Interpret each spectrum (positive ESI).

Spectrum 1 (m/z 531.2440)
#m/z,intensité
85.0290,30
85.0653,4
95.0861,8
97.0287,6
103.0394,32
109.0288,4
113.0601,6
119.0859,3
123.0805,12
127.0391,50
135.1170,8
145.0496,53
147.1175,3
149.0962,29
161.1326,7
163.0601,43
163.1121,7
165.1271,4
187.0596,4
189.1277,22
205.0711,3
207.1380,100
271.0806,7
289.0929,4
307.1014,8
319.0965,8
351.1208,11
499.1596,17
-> Peaks explained: 207.1380 C13H19O2+, 145.0496 C6H9O4+, 127.0391 C6H7O3+. C25H39O12+; most likely C25H38O12 as [M+H]+. No structure assigned. Eluted at 4.5 min.

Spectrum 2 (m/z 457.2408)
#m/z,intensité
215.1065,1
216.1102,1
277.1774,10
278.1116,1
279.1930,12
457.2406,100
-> C21H38NaO9+; most likely C21H38O9 as [M+Na]+. No structure assigned. Eluted at 4.5 min.

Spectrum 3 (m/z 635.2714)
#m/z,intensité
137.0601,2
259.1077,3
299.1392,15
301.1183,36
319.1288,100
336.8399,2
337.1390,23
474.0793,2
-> Tentative composition C33H39N4O9+. A better scan would help confirm this. Eluted at 4.5 min.

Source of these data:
Organism or sample type: Crotalaria sagittalis
MS platform: Orbitrap Fusion
Setting: botanical garden, adult live plants
Project: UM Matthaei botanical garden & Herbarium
